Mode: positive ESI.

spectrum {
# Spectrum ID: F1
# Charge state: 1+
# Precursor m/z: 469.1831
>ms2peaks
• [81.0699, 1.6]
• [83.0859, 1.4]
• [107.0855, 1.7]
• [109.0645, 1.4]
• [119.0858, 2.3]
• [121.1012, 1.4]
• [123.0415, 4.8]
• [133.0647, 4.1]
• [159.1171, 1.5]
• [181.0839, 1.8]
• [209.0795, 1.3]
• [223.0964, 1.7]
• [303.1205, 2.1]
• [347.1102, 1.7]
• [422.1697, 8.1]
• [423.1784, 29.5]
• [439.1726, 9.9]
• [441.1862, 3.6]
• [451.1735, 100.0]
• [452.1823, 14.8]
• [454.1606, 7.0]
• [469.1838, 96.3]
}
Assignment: Tentative composition C24H30NaO8+. A better scan would help confirm this. Confidence 0.72. Observed at 616 s.
Fragment ions: 469.1838: C24H30NaO8+ (precursor); 452.1823: C24H29NaO7+•; 451.1735: C24H28NaO7+ (loss of H2O); 439.1726: C23H28NaO7+ (loss of CH2O); 423.1784: C23H28NaO6+ (loss of CH2O2); 133.0647: C9H9O+; 123.0415: C5H8NaO2+

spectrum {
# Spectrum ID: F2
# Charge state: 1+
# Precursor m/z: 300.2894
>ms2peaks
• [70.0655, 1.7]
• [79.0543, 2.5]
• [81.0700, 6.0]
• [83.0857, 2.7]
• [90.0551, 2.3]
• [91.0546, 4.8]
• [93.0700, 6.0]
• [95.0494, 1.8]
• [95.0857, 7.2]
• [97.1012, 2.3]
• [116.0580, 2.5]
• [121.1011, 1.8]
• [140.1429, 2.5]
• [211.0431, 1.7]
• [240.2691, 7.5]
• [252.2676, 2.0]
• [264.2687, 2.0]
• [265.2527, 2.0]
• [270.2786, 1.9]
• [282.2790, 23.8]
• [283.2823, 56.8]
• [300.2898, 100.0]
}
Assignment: Composition C18H38NO2+; not identified further. Observed at 617 s.

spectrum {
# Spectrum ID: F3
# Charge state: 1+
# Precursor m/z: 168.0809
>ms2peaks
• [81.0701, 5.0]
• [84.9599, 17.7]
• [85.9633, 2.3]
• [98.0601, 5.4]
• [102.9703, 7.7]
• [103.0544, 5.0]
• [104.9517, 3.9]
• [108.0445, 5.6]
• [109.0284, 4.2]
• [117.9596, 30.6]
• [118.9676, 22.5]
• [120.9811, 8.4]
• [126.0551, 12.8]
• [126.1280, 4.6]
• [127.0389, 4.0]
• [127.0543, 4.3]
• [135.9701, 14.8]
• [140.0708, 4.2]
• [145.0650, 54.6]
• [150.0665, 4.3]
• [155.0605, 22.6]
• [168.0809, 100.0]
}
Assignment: Tentative composition C12H10N+. This ion alone may not settle the call. Some main peaks are unassigned, so the spectrum may be mixed. Observed at 619 s.

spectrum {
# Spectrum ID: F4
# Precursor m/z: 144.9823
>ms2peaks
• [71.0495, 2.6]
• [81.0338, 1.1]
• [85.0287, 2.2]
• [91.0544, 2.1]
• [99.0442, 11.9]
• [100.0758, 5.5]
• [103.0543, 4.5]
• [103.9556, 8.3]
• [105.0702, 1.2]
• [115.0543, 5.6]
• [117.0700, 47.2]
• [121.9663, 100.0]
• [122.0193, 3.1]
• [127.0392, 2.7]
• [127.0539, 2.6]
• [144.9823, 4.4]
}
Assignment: Reads as inorganic or metal-containing ion. A better scan would help confirm this. Confidence 0.78. Observed at 620 s.

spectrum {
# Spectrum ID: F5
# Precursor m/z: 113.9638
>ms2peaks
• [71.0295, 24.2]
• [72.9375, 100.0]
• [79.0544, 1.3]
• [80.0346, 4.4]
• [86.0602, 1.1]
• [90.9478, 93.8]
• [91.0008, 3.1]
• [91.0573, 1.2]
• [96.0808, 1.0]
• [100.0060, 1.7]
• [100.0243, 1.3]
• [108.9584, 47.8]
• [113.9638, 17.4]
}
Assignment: Probably not a sample metabolite as such: iron adduct ion, FeC2H4NO+. Confidence 0.97. Observed at 622 s.

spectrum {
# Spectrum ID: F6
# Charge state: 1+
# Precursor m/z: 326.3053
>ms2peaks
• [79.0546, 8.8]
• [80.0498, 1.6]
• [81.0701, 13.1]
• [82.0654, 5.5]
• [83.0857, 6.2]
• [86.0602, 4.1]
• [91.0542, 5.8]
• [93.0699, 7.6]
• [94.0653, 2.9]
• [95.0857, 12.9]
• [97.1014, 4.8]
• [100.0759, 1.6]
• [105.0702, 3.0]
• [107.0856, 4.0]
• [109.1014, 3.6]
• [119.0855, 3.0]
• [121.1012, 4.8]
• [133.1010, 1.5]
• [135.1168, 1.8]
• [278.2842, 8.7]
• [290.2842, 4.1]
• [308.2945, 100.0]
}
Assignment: A weak lead: SPB 20:2;O2, C20H39NO2, [M+H]+. Confidence 0.76. Observed at 626 s.
Fragment ions: 308.2945: C20H38NO+ (loss of H2O); 290.2842: C20H36N+ (loss of 2 H2O); 278.2842: C19H36N+ (loss of CH4O2); 121.1012: C9H13+; 97.1014: C7H13+; 95.0857: C7H11+; 93.0699: C7H9+; 91.0542: C7H7+; 86.0602: C4H8NO+; 83.0857: C6H11+; 82.0654: C5H8N+; 81.0701: C6H9+; 79.0546: C6H7+

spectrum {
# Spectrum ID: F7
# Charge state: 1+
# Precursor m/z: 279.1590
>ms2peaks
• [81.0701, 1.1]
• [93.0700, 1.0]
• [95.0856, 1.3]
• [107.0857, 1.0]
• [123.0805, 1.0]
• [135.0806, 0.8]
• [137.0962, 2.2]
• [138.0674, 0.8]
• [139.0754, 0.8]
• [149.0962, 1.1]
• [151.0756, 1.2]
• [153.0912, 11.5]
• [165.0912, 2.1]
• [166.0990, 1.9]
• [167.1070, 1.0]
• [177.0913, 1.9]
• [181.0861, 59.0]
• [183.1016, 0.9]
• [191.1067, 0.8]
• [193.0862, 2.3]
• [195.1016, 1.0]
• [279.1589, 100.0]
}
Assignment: Ion C16H23O4+, likely [M+H]+ of C16H22O4; structure open. Confidence 0.70. Observed at 632 s.
Fragment ions: 279.1589: C16H23O4+ (precursor); 181.0861: C10H13O3+ (loss of C6H10O); 153.0912: C9H13O2+ (loss of C7H10O2)

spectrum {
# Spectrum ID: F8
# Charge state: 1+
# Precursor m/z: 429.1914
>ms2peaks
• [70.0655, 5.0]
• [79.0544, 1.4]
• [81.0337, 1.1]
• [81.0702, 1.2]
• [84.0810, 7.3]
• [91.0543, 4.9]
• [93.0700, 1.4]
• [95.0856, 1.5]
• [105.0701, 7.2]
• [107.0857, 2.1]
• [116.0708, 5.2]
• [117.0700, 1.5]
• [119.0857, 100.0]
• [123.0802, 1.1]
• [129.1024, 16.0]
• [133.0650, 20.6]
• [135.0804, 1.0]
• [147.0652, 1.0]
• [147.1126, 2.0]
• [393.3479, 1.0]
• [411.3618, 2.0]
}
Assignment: Low-mass fragments fit 129.1024 C6H13N2O+, 119.0857 C9H11+, 116.0708 C5H10NO2+, 105.0701 C8H9+, 84.0810 C5H10N+, 70.0655 C4H8N+. Observed at 633 s.

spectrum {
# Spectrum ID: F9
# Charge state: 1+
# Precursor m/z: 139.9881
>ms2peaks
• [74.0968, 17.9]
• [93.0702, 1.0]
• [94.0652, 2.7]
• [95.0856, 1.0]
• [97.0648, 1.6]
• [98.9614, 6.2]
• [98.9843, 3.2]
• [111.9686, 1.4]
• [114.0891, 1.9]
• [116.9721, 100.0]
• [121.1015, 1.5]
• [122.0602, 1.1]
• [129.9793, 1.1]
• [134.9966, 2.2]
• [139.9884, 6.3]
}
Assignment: Reads as inorganic or metal-containing ion. Confidence 0.80. Observed at 633 s.

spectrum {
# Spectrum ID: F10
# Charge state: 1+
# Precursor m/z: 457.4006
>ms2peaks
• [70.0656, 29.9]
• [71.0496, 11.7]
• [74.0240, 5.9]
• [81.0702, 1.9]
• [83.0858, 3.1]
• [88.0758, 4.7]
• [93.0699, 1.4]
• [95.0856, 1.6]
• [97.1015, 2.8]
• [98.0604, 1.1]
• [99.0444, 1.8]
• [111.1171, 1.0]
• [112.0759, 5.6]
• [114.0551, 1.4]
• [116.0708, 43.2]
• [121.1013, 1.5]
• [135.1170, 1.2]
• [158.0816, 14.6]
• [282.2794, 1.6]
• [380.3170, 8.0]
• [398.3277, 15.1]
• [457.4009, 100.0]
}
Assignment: Candidate ion formulas, none certain: C26H53N2O4+, score 0.64. The first would be C26H52N2O4 as [M+H]+. Under C26H53N2O4+: assigned ions: 398.3277 C23H44NO4+, 380.3170 C23H42NO3+, 158.0816 C7H12NO3+, 116.0708 C5H10NO2+, 112.0759 C6H10NO+, 99.0444 C5H7O2+, 97.1015 C7H13+, 88.0758 C4H10NO+, 83.0858 C6H11+, 81.0702 C6H9+, 74.0240 C2H4NO2+, 71.0496 C4H7O+, 70.0656 C4H8N+. Losses from the precursor: C3H9N to 398.3277. Observed at 636 s.

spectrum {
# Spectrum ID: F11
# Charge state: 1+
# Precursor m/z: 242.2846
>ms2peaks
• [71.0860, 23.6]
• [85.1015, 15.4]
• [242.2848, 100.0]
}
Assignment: Composition C16H36N+; not identified further. Confidence 1.00. Observed at 638 s.
Fragment ions: 242.2848: C16H36N+ (precursor); 85.1015: C6H13+ (loss of C10H23N); 71.0860: C5H11+ (loss of C11H25N)

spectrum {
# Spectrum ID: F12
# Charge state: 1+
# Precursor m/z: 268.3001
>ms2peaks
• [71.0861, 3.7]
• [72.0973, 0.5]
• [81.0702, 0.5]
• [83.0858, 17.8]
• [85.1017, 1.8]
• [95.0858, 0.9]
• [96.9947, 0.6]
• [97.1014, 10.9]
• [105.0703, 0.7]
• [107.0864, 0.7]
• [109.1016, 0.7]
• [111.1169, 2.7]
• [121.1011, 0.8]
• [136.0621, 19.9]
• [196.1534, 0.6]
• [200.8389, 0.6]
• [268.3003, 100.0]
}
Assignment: Composition C18H38N+; not identified further. Confidence 1.00. Observed at 643 s.
Fragment ions: 268.3003: C18H38N+ (precursor); 111.1169: C8H15+ (loss of C10H23N); 97.1014: C7H13+ (loss of C11H25N); 95.0858: C7H11+ (loss of C11H27N); 85.1017: C6H13+ (loss of C12H25N); 83.0858: C6H11+ (loss of C12H27N); 71.0861: C5H11+ (loss of C13H27N)

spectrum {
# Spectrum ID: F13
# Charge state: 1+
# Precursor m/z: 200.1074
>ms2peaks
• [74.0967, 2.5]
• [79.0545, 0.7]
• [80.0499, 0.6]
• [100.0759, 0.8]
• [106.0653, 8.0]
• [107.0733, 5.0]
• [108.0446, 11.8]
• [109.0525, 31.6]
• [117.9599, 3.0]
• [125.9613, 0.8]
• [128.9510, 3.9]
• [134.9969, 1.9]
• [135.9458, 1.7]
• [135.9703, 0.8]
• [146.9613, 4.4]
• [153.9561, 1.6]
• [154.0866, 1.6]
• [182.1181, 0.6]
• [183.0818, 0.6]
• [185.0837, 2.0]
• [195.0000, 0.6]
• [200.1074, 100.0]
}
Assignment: Ion C13H14NO+, likely [M+H]+ of C13H13NO; structure open. Confidence 0.98. Observed at 645 s.
Candidates for C13H13NO [M+H]+, with the chance of each: p-(p-Toluidino)phenol, Cc1ccc(Nc2ccc(O)cc2)cc1 (0.16); 4-(2-methylanilino)phenol, Cc1ccccc1Nc1ccc(O)cc1 (0.03); other (0.81)
Fragment ions: 200.1074: C13H14NO+ (precursor); 109.0525: C6H7NO+•; 108.0446: C6H6NO+ (loss of C7H8); 107.0733: C7H9N+•; 106.0653: C7H8N+ (loss of C6H6O)

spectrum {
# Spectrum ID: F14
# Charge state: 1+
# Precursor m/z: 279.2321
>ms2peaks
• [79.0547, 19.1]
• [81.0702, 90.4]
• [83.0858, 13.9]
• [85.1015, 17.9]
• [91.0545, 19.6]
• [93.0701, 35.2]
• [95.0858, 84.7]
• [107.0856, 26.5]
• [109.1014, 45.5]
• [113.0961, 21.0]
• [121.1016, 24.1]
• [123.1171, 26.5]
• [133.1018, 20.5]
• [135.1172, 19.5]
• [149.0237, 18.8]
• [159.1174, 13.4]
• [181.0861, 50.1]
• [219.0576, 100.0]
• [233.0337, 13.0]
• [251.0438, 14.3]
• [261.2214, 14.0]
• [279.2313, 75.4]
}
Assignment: Composition C18H31O2+; not identified further. Confidence 1.00. Observed at 645 s.
Fragment ions: 279.2313: C18H31O2+ (precursor); 261.2214: C18H29O+ (loss of H2O); 135.1172: C10H15+ (loss of C8H16O2); 133.1018: C10H13+ (loss of C8H18O2); 123.1171: C9H15+ (loss of C9H16O2); 121.1016: C9H13+ (loss of C9H18O2); 113.0961: C7H13O+ (loss of C11H18O); 109.1014: C8H13+ (loss of C10H18O2); 107.0856: C8H11+ (loss of C10H20O2); 95.0858: C7H11+ (loss of C11H20O2); 93.0701: C7H9+ (loss of C11H22O2); 91.0545: C7H7+ (loss of C11H24O2); 85.1015: C6H13+ (loss of C12H18O2); 83.0858: C6H11+ (loss of C12H20O2); 81.0702: C6H9+ (loss of C12H22O2); 79.0547: C6H7+

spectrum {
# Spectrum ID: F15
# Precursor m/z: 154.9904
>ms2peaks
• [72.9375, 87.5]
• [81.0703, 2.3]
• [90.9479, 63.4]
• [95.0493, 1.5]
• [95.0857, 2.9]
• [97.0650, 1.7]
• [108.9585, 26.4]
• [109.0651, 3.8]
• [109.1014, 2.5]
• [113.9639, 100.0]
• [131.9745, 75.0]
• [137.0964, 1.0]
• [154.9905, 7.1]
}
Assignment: Reads as inorganic or metal-containing ion. Confidence 0.80. Observed at 648 s.

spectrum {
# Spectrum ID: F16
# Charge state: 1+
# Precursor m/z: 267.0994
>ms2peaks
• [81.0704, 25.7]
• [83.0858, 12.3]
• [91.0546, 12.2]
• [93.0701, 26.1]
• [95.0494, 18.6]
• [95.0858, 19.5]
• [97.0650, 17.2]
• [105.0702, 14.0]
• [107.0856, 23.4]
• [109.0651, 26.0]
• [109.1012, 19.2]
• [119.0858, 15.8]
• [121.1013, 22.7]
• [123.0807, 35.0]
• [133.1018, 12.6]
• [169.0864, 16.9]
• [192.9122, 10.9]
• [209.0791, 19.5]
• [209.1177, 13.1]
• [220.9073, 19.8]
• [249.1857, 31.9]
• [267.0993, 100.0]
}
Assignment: Tentative composition C15H16NaO3+. Confidence 0.53. Observed at 649 s.
Fragment ions: 267.0993: C15H16NaO3+ (precursor); 169.0864: C9H13O3+ (loss of C6H3Na); 133.1018: C10H13+ (loss of C5H3NaO3); 123.0807: C8H11O+ (loss of C7H5NaO2); 121.1013: C9H13+ (loss of C6H3NaO3); 119.0858: C9H11+ (loss of C6H5NaO3); 109.1012: C8H13+ (loss of C7H3NaO3); 109.0651: C7H9O+ (loss of C8H7NaO2); 107.0856: C8H11+ (loss of C7H5NaO3); 105.0702: C8H9+ (loss of C7H7NaO3); 97.0650: C6H9O+ (loss of C9H7NaO2); 95.0858: C7H11+ (loss of C8H5NaO3); 95.0494: C6H7O+ (loss of C9H9NaO2); 93.0701: C7H9+ (loss of C8H7NaO3); 91.0546: C7H7+ (loss of C8H9NaO3); 83.0858: C6H11+ (loss of C9H5NaO3); 81.0704: C6H9+ (loss of C9H7NaO3)

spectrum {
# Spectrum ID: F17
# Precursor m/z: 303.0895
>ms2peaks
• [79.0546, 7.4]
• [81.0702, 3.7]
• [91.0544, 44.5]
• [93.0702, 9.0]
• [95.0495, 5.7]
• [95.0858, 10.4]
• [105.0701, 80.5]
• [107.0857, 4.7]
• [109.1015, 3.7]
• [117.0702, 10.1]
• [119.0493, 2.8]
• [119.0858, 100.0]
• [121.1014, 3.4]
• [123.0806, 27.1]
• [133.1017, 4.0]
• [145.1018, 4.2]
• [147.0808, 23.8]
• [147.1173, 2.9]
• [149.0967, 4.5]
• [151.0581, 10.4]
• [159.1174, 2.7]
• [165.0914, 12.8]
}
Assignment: Tentative composition C16H15O6+. Confidence 0.73. Observed at 651 s.
Fragment ions: 147.0808: C10H11O+ (loss of C6H4O5); 123.0806: C8H11O+ (loss of C8H4O5); 119.0858: C9H11+ (loss of C7H4O6); 117.0702: C9H9+ (loss of C7H6O6); 107.0857: C8H11+ (loss of C8H4O6); 105.0701: C8H9+ (loss of C8H6O6); 95.0495: C6H7O+; 93.0702: C7H9+; 91.0544: C7H7+; 79.0546: C6H7+

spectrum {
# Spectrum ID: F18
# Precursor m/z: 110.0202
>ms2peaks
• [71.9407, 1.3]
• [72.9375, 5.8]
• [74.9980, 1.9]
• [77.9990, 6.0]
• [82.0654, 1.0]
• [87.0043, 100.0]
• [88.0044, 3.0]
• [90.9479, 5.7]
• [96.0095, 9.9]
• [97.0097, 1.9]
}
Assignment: Probably not a sample metabolite as such: magnesium adduct ion, MgC2H4N3O+. Confidence 0.92. Observed at 653 s.

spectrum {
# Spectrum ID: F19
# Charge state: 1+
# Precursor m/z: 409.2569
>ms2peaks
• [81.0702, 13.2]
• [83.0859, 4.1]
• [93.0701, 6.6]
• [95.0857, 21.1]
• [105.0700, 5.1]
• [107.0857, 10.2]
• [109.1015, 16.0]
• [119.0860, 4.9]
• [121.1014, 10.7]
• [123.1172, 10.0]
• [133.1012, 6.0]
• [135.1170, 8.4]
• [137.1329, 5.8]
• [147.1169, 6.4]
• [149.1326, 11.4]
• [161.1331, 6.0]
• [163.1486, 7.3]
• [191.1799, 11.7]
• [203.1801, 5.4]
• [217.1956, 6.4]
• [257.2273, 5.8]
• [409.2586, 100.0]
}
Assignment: Candidate ion formulas, none certain: C23H37O6+, score 0.40. Low-mass fragments fit 163.1486 C12H19+, 161.1331 C12H17+, 149.1326 C11H17+, 147.1169 C11H15+, 137.1329 C10H17+, 135.1170 C10H15+, 133.1012 C10H13+, 123.1172 C9H15+, 121.1014 C9H13+, 119.0860 C9H11+, 109.1015 C8H13+, 107.0857 C8H11+, 105.0700 C8H9+, 95.0857 C7H11+, 93.0701 C7H9+, 83.0859 C6H11+, 81.0702 C6H9+. Observed at 656 s.

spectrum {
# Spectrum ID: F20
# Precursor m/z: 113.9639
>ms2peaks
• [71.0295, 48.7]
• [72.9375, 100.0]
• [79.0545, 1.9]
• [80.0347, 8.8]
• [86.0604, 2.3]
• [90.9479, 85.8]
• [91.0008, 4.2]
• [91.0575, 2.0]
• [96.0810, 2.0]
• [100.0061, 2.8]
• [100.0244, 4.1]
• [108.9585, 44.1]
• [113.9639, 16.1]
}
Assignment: Probably not a sample metabolite as such: iron adduct ion, FeC2H4NO+. Confidence 0.97. Observed at 659 s.

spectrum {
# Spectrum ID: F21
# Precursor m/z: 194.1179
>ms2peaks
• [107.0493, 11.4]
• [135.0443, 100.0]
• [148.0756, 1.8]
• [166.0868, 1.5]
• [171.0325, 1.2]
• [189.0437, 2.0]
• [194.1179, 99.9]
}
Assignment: Tentatively (4-carboxyphenyl)methyl-trimethylazanium, C[N+](C)(C)Cc1ccc(C(=O)O)cc1 or a related isomer (C11H16NO2, [M]+). Confidence 0.52. Observed at 660 s.
Candidates for C11H16NO2 [M]+, with the chance of each: (4-carboxyphenyl)methyl-trimethylazanium, C[N+](C)(C)Cc1ccc(C(=O)O)cc1 (0.45); (3-carboxyphenyl)methyl-trimethylazanium, C[N+](C)(C)Cc1cccc(C(=O)O)c1 (0.06); other (0.49)
Fragment ions: 194.1179: C11H16NO2+ (precursor); 135.0443: C8H7O2+ (loss of C3H9N); 107.0493: C7H7O+ (loss of C4H9NO)

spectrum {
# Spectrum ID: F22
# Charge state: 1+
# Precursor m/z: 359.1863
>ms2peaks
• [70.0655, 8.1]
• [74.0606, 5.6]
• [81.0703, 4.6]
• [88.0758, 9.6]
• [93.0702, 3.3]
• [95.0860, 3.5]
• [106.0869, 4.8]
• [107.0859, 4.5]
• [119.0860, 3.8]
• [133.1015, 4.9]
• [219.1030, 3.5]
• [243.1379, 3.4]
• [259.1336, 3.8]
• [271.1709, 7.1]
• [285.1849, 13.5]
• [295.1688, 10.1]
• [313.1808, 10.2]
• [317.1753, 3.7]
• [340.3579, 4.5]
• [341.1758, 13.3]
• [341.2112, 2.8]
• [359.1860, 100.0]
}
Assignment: Losses from the precursor: H2O to 341.1758, C2H2O to 317.1753, CH2O2 to 313.1808. Low-mass fragments fit 133.1015 C10H13+, 119.0860 C9H11+, 107.0859 C8H11+, 106.0869 C4H12NO2+, 95.0860 C7H11+, 93.0702 C7H9+, 88.0758 C4H10NO+, 81.0703 C6H9+, 74.0606 C3H8NO+, 70.0655 C4H8N+. Observed at 662 s.

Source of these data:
Mass spectrometer: Q Exactive
Run type: blank
Method: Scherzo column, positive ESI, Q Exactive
Title: Tomato Endophyte Positive Mode
Keywords: Tomato, Endophyte
Repository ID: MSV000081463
